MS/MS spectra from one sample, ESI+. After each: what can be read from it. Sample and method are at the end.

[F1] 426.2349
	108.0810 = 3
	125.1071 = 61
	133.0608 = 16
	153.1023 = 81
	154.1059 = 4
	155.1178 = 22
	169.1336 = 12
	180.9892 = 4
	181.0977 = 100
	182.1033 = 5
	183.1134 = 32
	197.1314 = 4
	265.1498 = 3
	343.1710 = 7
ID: Ion formula probably C19H32N5O6+. This ion alone may not settle the call. Confidence 0.70. Eluted at 2.1 min.
Fragment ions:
m/z 125.1071 C7H13N2+
m/z 133.0608 C4H9N2O3+
m/z 153.1023 C8H13N2O+
m/z 155.1178 C8H15N2O+
m/z 169.1336 C9H17N2O+
m/z 181.0977 C9H13N2O2+
m/z 183.1134 C9H15N2O2+

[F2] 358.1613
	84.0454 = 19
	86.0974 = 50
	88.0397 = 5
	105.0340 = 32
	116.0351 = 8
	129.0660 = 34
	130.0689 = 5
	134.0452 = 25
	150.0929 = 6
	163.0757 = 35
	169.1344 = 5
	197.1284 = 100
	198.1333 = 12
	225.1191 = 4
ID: C15H24N3O7+; most likely C15H23N3O7 as [M+H]+. No structure assigned. Confidence 0.85. Eluted at 1.5 min.
Fragment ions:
m/z 84.0454 C4H6NO+
m/z 86.0974 C5H12N+
m/z 88.0397 C3H6NO2+
m/z 105.0340 C7H5O+
m/z 116.0351 C4H6NO3+
m/z 129.0660 C5H9N2O2+
m/z 134.0452 C4H8NO4+
m/z 163.0757 C10H11O2+
m/z 169.1344 C9H17N2O+
m/z 197.1284 C10H17N2O2+

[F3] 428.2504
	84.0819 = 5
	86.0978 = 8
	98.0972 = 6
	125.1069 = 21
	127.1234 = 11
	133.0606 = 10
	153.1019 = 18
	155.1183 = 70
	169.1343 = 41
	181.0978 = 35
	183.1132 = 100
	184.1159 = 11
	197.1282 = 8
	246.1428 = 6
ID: C19H34N5O6+; most likely C19H33N5O6 as [M+H]+. No structure assigned. Class: Carboxylic acids and derivatives. Confidence 0.87. Eluted at 2.0 min.
Fragment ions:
m/z 98.0972 C6H12N+
m/z 125.1069 C7H13N2+
m/z 127.1234 C7H15N2+
m/z 133.0606 C4H9N2O3+
m/z 153.1019 C8H13N2O+
m/z 155.1183 C8H15N2O+
m/z 169.1343 C9H17N2O+
m/z 181.0978 C9H13N2O2+
m/z 183.1132 C9H15N2O2+
m/z 197.1282 C10H17N2O2+

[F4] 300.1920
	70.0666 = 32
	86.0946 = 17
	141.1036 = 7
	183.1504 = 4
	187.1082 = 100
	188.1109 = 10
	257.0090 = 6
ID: C14H26N3O4+; most likely C14H25N3O4 as [M+H]+. No structure assigned. Class: Carboxylic acids and derivatives. A better scan would help confirm this. Confidence 0.93. Eluted at 1.9 min.
Fragment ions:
m/z 183.1504 C10H19N2O+
m/z 187.1082 C8H15N2O3+
Chance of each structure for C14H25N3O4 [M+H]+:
Ala-Ile-Pro, CCC(C)C(NC(=O)C(C)N)C(=O)N1CCCC1C(=O)O: 10%
Ala-Leu-Pro, CC(C)CC(NC(=O)C(C)N)C(=O)N1CCCC1C(=O)O: 8%
not listed: 82%

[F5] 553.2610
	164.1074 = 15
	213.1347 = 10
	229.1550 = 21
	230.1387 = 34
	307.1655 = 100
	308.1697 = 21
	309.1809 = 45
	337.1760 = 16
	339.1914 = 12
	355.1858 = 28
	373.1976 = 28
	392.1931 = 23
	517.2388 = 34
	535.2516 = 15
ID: Ion formula probably C23H41N2O13+. Confidence 0.52. Eluted at 1.7 min.
Fragment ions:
m/z 164.1074 C10H14NO+
m/z 229.1550 C11H21N2O3+
m/z 230.1387 C11H20NO4+
m/z 309.1809 C16H25N2O4+
m/z 339.1914 C17H27N2O5+
m/z 355.1858 C17H27N2O6+
m/z 373.1976 C17H29N2O7+
m/z 392.1931 C17H30NO9+
m/z 517.2388 C23H37N2O11+
m/z 535.2516 C23H39N2O12+

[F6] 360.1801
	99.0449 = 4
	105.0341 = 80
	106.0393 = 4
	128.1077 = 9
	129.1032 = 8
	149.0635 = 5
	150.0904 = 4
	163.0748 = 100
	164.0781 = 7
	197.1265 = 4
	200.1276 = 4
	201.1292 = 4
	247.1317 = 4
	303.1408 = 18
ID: Tentatively Di(propylene glycol) dibenzoate, CC(COCC(C)OC(=O)c1ccccc1)OC(=O)c1ccccc1 (C20H22O5, [M+NH4]+). Confidence 0.61. Eluted at 1.4 min.
Fragment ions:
m/z 105.0341 C7H5O+
m/z 163.0748 C10H11O2+
m/z 200.1276 C10H18NO3+
Chance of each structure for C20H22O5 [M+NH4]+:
Di(propylene glycol) dibenzoate, CC(COCC(C)OC(=O)c1ccccc1)OC(=O)c1ccccc1: 61%
2-(2-benzoyloxypropoxy)propyl benzoate, CC(COC(=O)c1ccccc1)OCC(C)OC(=O)c1ccccc1: 14%
2-(1-benzoyloxypropan-2-yloxy)propyl benzoate, CC(COC(=O)c1ccccc1)OC(C)COC(=O)c1ccccc1: 6%
3-(3-benzoyloxypropoxy)propyl benzoate, O=C(OCCCOCCCOC(=O)c1ccccc1)c1ccccc1: 4%
not listed: 15%

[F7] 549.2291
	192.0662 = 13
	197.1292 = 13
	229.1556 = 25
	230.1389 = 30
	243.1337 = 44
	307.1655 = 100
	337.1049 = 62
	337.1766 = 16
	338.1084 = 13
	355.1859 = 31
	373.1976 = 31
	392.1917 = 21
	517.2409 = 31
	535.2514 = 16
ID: Mass differences fit C6H8O6 to 373.1976. No formula scored well. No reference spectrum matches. Eluted at 1.5 min.

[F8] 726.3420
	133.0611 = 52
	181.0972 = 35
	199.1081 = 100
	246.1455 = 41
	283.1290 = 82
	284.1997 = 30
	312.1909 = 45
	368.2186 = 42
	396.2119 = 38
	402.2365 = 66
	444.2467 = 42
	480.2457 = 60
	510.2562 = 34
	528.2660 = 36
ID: Ion formula probably C29H52N5O16+. Confidence 0.54. Eluted at 1.7 min.
Fragment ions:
m/z 133.0611 C4H9N2O3+
m/z 181.0972 C9H13N2O2+
m/z 199.1081 C9H15N2O3+
m/z 246.1455 C10H20N3O4+
m/z 283.1290 C13H19N2O5+
m/z 284.1997 C17H24N4+•
m/z 368.2186 C18H30N3O5+
m/z 444.2467 C19H34N5O7+
m/z 480.2457 C21H38NO11+
m/z 510.2562 C22H40NO12+

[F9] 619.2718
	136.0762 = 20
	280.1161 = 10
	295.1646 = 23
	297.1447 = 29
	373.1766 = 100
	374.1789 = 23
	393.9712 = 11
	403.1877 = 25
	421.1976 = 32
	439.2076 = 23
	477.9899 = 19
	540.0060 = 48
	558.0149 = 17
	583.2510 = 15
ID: Ion formula probably C27H43N2O14+. Eluted at 1.8 min.

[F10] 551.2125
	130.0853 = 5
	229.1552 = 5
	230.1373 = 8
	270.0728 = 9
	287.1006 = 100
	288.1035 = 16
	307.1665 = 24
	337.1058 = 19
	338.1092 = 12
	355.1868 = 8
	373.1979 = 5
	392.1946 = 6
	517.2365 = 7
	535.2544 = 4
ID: Ion formula probably C26H32N4NaO8+. A better scan would help confirm this. Confidence 0.65. Eluted at 2.0 min.
Fragment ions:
m/z 229.1552 C11H21N2O3+
m/z 270.0728 C10H12N3O6+
m/z 287.1006 C13H16N2NaO4+
m/z 337.1058 C18H18NaO5+
m/z 338.1092 C13H19N2NaO7+•
m/z 355.1868 C17H27N2O6+
m/z 392.1946 C21H27N3NaO3+

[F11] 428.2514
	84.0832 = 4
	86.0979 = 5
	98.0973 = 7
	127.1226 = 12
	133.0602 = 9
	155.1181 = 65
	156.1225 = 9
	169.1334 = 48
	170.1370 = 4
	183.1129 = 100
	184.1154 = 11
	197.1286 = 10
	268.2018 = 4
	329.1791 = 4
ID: C19H34N5O6+; most likely C19H33N5O6 as [M+H]+. No structure assigned. Confidence 0.90. Eluted at 1.8 min.
Fragment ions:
m/z 98.0973 C6H12N+
m/z 127.1226 C7H15N2+
m/z 133.0602 C4H9N2O3+
m/z 155.1181 C8H15N2O+
m/z 169.1334 C9H17N2O+
m/z 183.1129 C9H15N2O2+
m/z 197.1286 C10H17N2O2+

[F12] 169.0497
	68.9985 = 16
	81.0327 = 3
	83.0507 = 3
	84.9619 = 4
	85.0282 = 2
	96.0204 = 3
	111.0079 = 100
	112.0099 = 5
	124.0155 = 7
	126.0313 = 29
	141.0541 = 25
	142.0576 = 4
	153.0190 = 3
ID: Tentatively 2,6-Dimethoxyquinone, COC1=CC(=O)C=C(OC)C1=O (C8H8O4, [M+H]+). Class: Organooxygen compounds. Confidence 0.60. Eluted at 1.7 min.
Fragment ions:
m/z 111.0079 C5H3O3+
m/z 126.0313 C6H6O3+•
m/z 141.0541 C7H9O3+
Chance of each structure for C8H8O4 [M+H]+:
2,6-Dimethoxyquinone, COC1=CC(=O)C=C(OC)C1=O: 60%
2,5-Dimethoxy-1,4-benzoquinone, COC1=CC(=O)C(OC)=CC1=O: 14%
4,5-dimethoxycyclohexa-3,5-diene-1,2-dione, COC1=CC(=O)C(=O)C=C1OC: 5%
3,5-dimethoxycyclohexa-3,5-diene-1,2-dione, COC1=CC(=O)C(=O)C(OC)=C1: 4%
not listed: 17%

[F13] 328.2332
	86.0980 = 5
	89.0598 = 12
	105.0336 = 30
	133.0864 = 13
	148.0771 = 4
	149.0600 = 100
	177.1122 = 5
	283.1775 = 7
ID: By mass alone: 89.0598 C4H9O2+. No formula scored well. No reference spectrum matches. Eluted at 2.1 min.

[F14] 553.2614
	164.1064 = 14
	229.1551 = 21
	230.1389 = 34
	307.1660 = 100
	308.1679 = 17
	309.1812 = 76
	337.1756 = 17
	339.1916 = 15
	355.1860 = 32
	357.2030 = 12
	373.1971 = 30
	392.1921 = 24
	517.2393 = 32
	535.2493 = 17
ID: Ion formula probably C23H41N2O13+. Confidence 0.52. Eluted at 1.7 min.
Fragment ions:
m/z 164.1064 C10H14NO+
m/z 229.1551 C11H21N2O3+
m/z 230.1389 C11H20NO4+
m/z 309.1812 C16H25N2O4+
m/z 339.1916 C17H27N2O5+
m/z 355.1860 C17H27N2O6+
m/z 357.2030 C17H29N2O6+
m/z 373.1971 C17H29N2O7+
m/z 392.1921 C17H30NO9+
m/z 517.2393 C23H37N2O11+
m/z 535.2493 C23H39N2O12+

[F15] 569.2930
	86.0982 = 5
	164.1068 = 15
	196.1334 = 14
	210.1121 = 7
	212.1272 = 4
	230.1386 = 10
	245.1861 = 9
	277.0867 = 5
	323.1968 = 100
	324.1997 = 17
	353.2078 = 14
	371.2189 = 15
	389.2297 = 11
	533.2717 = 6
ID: Mass differences fit C6H12O6 to 389.2297. By mass alone: 164.1068 C10H14NO+. No formula scored well. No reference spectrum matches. Eluted at 1.9 min.

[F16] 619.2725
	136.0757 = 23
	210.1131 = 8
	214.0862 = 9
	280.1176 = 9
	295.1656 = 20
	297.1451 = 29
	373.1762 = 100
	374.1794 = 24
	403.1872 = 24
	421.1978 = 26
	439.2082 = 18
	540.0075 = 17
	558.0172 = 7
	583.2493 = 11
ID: Ion formula probably C27H43N2O14+. Eluted at 1.9 min.

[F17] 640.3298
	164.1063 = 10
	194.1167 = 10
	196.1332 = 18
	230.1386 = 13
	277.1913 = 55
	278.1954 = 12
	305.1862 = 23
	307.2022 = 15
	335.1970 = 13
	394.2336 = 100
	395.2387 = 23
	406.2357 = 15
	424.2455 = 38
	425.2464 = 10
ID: No formula scored well. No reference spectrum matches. Eluted at 1.8 min.

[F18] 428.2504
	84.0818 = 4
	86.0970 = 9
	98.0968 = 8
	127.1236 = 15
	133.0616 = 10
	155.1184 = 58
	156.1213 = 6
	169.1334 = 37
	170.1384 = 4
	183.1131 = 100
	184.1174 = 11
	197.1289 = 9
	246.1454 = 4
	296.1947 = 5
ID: C19H34N5O6+; most likely C19H33N5O6 as [M+H]+. No structure assigned. Class: Carboxylic acids and derivatives. Confidence 0.90. Eluted at 1.8 min.
Fragment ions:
m/z 84.0818 C5H10N+
m/z 86.0970 C5H12N+
m/z 98.0968 C6H12N+
m/z 127.1236 C7H15N2+
m/z 133.0616 C4H9N2O3+
m/z 155.1184 C8H15N2O+
m/z 169.1334 C9H17N2O+
m/z 183.1131 C9H15N2O2+
m/z 197.1289 C10H17N2O2+
m/z 246.1454 C10H20N3O4+

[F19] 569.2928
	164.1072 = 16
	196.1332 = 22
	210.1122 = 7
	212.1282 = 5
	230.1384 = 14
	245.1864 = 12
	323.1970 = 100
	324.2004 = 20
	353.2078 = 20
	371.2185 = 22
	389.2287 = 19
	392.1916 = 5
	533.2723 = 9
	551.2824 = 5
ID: Mass differences fit C6H12O6 to 389.2287, C12H20O10 to 245.1864. By mass alone: 164.1072 C10H14NO+. No formula scored well. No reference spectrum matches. Eluted at 2.1 min.

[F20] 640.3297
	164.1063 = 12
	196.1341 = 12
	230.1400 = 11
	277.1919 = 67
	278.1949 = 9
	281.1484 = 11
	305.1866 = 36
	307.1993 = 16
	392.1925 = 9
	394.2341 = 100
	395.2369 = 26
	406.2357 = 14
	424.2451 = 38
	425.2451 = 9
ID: No formula scored well. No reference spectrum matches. Eluted at 1.6 min.

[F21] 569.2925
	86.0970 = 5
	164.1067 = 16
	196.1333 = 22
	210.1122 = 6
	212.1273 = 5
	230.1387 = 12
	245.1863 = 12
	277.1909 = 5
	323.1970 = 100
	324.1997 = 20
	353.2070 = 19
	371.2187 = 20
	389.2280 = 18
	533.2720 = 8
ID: Mass differences fit C6H12O6 to 389.2280, C12H20O10 to 245.1863. By mass alone: 164.1067 C10H14NO+. No formula scored well. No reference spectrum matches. Eluted at 2.0 min.

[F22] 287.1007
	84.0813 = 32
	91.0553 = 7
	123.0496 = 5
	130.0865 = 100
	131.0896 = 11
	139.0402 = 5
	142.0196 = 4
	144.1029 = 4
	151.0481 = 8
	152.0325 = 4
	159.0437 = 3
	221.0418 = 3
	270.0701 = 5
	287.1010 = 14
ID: [M+Na]+ of C13H16N2O4; a weak lead is Phenylacetylglutamine, NC(=O)CCC(NC(=O)Cc1ccccc1)C(=O)O or something close to it. Confidence 0.56. Eluted at 1.9 min.
Fragment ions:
m/z 84.0813 C5H10N+
m/z 91.0553 C7H7+
m/z 130.0865 C6H12NO2+
m/z 151.0481 C5H8N2NaO2+
m/z 287.1010 C13H16N2NaO4+ precursor
Chance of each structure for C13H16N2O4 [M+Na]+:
Phenylacetylglutamine, NC(=O)CCC(NC(=O)Cc1ccccc1)C(=O)O: 25%
not listed: 75%

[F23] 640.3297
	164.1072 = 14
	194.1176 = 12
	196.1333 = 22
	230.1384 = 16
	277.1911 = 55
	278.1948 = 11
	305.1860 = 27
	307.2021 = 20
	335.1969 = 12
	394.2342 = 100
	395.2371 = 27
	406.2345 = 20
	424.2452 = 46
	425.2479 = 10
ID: By mass alone: 164.1072 C10H14NO+. No formula scored well. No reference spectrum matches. Eluted at 1.9 min.

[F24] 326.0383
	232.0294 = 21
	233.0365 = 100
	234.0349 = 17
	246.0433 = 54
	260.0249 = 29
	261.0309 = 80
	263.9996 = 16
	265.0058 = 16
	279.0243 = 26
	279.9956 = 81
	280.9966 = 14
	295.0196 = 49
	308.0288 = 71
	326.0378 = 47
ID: Likely Urothion, CSc1c(C(O)CO)sc2nc3nc(N)[nH]c(=O)c3nc12 (C11H11N5O3S2, [M+H]+). Confidence 0.77. Eluted at 1.4 min.
Fragment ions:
m/z 232.0294 C9H6N5OS+
m/z 233.0365 C9H7N5OS+•
m/z 260.0249 C10H6N5O2S+
m/z 261.0309 C10H7N5O2S+•
m/z 279.0243 C10H9N5OS2+•
m/z 279.9956 C9H6N5O2S2+
m/z 295.0196 C10H9N5O2S2+•
m/z 326.0378 C11H12N5O3S2+ precursor
Chance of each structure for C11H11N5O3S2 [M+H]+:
Urothion, CSc1c(C(O)CO)sc2nc3nc(N)[nH]c(=O)c3nc12: 77%
not listed: 23%

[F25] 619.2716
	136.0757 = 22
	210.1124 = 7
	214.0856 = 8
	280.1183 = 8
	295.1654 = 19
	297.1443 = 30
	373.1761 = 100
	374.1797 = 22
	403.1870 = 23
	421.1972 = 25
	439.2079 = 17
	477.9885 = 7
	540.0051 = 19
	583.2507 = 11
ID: Ion formula probably C27H43N2O14+. Eluted at 1.9 min.

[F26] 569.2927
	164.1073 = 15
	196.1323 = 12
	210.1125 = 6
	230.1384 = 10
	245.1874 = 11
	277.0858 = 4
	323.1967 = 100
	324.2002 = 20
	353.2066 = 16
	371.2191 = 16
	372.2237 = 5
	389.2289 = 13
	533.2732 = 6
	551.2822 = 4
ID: Mass differences fit C6H12O6 to 389.2289, C12H20O10 to 245.1874. By mass alone: 164.1073 C10H14NO+. No formula scored well. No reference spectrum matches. Eluted at 1.9 min.

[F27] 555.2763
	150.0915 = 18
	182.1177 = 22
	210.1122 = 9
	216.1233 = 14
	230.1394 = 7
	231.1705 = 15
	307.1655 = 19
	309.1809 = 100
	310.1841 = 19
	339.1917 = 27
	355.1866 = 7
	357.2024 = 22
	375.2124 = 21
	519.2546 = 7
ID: Mass differences fit C6H12O6 to 375.2124, C12H20O10 to 231.1705. By mass alone: 150.0915 C9H12NO+. No formula scored well. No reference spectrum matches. Eluted at 1.4 min.

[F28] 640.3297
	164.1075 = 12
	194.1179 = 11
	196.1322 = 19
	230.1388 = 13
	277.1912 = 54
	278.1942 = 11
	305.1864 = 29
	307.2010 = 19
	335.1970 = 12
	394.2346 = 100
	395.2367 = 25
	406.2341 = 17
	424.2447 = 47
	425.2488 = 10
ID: By mass alone: 164.1075 C10H14NO+. No formula scored well. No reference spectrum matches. Eluted at 1.8 min.

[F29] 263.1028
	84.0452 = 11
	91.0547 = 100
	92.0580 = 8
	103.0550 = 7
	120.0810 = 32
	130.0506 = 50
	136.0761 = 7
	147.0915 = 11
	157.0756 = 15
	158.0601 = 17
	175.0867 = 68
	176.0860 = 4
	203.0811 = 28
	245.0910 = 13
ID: [M+H]+ of C13H14N2O4; a weak lead is O=C(O)CC1NC(=O)C(Cc2ccccc2)NC1=O or something close to it. Confidence 0.68. Eluted at 2.0 min.
Fragment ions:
m/z 84.0452 C4H6NO+
m/z 91.0547 C7H7+
m/z 103.0550 C8H7+
m/z 120.0810 C8H10N+
m/z 130.0506 C5H8NO3+
m/z 136.0761 C8H10NO+
m/z 147.0915 C9H11N2+
m/z 157.0756 C10H9N2+
m/z 158.0601 C10H8NO+
m/z 175.0867 C10H11N2O+
m/z 203.0811 C11H11N2O2+
Chance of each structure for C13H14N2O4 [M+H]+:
O=C(O)CC1NC(=O)C(Cc2ccccc2)NC1=O: 68%
6-amino-3-benzyl-1,4-oxazocane-2,5,8-trione, NC1CC(=O)OC(=O)C(Cc2ccccc2)NC1=O: 4%
not listed: 28%

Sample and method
Organism or sample type: Homo sapiens
Acquired on: maXis
Preparation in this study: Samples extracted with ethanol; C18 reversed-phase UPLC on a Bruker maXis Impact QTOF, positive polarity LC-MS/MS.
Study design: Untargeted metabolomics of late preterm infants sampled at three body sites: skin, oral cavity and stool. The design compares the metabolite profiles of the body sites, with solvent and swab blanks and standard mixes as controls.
Material: feces
Method: C18 RP-UPLC maXis Impact positive mode
Clinical group: healthy late preterm infant
